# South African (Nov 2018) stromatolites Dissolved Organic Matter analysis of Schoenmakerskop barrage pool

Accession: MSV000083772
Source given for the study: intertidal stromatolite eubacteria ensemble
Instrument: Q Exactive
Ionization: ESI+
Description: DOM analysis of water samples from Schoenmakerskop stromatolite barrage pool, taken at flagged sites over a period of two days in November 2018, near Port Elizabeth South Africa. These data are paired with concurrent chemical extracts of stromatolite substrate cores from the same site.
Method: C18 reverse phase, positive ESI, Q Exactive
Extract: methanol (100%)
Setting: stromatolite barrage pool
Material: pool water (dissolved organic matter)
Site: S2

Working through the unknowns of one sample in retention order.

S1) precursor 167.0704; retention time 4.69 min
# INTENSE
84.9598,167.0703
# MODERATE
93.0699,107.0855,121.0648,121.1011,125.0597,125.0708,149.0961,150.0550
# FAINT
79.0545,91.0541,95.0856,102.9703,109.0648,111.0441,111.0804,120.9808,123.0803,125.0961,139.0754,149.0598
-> Neutral losses: H2O to 149.0598, C2H2O to 125.0597, CH2O2 to 121.0648, C2H2O3 to 93.0699. Assigned ions: 149.0598 C9H9O2+, 139.0754 C8H11O2+, 125.0597 C7H9O2+, 121.0648 C8H9O+, 109.0648 C7H9O+, 93.0699 C7H9+. C9H11O3+; most likely C9H10O3 as [M+H]+. No structure assigned.
Candidates for C9H10O3 [M+H]+, with the chance of each: 3-phenyllactic acid, O=C(O)C(O)Cc1ccccc1: 0.06; 3-[5-(hydroxymethyl)furan-2-yl]-2-methylprop-2-enal, CC(C=O)=Cc1ccc(CO)o1: 0.04; not listed: 0.90

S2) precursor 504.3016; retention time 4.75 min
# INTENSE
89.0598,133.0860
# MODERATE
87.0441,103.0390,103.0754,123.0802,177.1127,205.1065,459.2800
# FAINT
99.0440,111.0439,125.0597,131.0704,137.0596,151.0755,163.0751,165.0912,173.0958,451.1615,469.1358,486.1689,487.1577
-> Neutral losses: CH3NO to 459.2800. C21H46NO12+; most likely C21H42O12 as [M+NH4]+. No structure assigned.
Candidates for C21H42O12 [M+NH4]+, with the chance of each: COC(=O)COCCOCCOCCOCCOCCOCCOCCOCCOCCO: 0.19; O=C(O)CCOCCOCCOCCOCCOCCOCCOCCOCCOCCO: 0.19; O=COCCOCCOCCOCCOCCOCCOCCOCCOCCOCCO (in silico): 0.03; not listed: 0.59

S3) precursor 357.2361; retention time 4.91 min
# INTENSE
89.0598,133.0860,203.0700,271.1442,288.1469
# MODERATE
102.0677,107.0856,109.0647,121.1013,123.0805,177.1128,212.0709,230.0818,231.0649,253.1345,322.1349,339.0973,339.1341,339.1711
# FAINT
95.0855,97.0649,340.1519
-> Small ions: 133.0860 C6H13O3+, 123.0805 C8H11O+, 89.0598 C4H9O2+. Possible markers: 133.0860 (polyethylene glycol unit), 89.0598 (polyethylene glycol unit).

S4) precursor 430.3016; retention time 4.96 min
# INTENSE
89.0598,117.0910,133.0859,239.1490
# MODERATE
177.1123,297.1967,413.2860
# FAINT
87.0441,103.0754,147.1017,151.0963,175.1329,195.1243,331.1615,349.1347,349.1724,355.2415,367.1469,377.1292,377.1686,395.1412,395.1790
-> Fragments: 239.1490 C10H23O6+, 133.0859 C6H13O3+, 117.0910 C6H13O2+, 89.0598 C4H9O2+. C19H44NO9+; most likely C19H40O9 as [M+NH4]+. No structure assigned. Likely class: Organooxygen compounds.

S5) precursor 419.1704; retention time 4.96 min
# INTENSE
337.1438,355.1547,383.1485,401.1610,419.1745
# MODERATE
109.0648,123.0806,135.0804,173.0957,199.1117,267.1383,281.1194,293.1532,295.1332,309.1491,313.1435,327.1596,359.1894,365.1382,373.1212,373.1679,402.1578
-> Neutral losses: 2 H2O to 383.1485, 3 H2O to 365.1382, CH2O2 + H2O to 355.1547. Small ions: 173.0957 C12H13O+, 123.0806 C8H11O+, 109.0648 C7H9O+.

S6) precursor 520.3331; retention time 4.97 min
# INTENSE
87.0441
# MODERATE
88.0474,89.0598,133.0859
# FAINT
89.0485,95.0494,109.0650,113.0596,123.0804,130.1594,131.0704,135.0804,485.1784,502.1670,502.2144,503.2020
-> Assigned ions: 133.0859 C6H13O3+, 113.0596 C6H9O2+, 89.0598 C4H9O2+, 87.0441 C4H7O2+. Likely undecaethylene glycol, OCCOCCOCCOCCOCCOCCOCCOCCOCCOCCOCCO (C22H46O12, [M+NH4]+). Likely class: Organooxygen compounds.
Candidates for C22H46O12 [M+NH4]+, with the chance of each: undecaethylene glycol, OCCOCCOCCOCCOCCOCCOCCOCCOCCOCCOCCO: 0.83; not listed: 0.17

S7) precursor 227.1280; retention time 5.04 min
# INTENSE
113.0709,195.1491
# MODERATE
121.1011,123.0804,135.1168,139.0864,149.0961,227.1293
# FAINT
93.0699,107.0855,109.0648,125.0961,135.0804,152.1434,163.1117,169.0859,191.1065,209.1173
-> Fragments: 169.0859 C9H13O3+, 149.0961 C10H13O+, 135.1168 C10H15+, 123.0804 C8H11O+, 121.1011 C9H13+, 107.0855 C8H11+. C12H19O4+; most likely C12H18O4 as [M+H]+. No structure assigned. Much of the strong signal is not assigned to this ion.

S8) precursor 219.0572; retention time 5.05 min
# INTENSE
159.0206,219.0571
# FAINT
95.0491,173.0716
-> Ion formula C12H12O2P+; adduct and structure open.

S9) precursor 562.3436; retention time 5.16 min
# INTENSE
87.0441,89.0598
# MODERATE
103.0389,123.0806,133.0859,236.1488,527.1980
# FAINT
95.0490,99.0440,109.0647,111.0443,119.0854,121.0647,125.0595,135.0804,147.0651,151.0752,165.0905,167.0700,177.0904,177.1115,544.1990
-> Ion formula C24H52NO13+; adduct and structure open. A better scan would help confirm this.

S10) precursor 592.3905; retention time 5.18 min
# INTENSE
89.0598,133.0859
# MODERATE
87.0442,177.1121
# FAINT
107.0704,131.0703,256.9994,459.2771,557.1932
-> C26H58NO13+; most likely C26H54O13 as [M+NH4]+. No structure assigned. Likely class: Organooxygen compounds.
Candidates for C26H54O13 [M+NH4]+, with the chance of each: CCOCCOCCOCCOCCOCCOCCOCCOCCOCCOCCOCCOCCO: 0.16; OCCOCCOCCOCCOCCOCCCCOCCOCCOCCOCCOCCOCCO: 0.09; not listed: 0.75

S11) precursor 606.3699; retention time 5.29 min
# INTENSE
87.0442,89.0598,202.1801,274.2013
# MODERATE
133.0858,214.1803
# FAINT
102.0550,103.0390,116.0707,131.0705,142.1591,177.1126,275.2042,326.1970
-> Ion formula C26H56NO14+; adduct and structure open. A better scan would help confirm this.

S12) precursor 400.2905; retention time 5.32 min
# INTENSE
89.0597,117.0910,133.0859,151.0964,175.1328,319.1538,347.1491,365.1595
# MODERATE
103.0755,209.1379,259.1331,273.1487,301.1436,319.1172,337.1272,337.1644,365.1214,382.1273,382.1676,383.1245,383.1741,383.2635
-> Neutral losses: NH3 to 383.2635. Tentative composition C18H42NO8+. This spectrum alone may not be enough to confirm it.

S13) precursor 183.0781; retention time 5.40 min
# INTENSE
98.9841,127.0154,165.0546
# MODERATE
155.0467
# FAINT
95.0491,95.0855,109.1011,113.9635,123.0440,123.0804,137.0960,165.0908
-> Neutral losses: C2H4 to 155.0467, C4H8 to 127.0154. [M+H]+ of C6H15O4P; best candidate, uncertain: Triethyl phosphate, CCOP(=O)(OCC)OCC. This spectrum alone may not be enough to confirm it.
Candidates for C6H15O4P [M+H]+, with the chance of each: Triethyl phosphate, CCOP(=O)(OCC)OCC: 0.69; not listed: 0.31

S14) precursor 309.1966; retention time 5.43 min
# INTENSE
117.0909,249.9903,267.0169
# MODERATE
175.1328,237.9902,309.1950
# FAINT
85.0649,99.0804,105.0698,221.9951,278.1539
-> Small ions: 85.0649 C5H9O+.

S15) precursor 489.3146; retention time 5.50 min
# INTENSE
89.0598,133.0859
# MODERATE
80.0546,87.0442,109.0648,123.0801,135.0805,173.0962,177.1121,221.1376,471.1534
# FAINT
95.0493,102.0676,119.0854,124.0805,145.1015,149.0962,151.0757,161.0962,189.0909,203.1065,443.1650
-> Small ions: 133.0859 C6H13O3+, 89.0598 C4H9O2+, 87.0442 C4H7O2+. Possible markers: 133.0859 (polyethylene glycol unit), 89.0598 (polyethylene glycol unit).
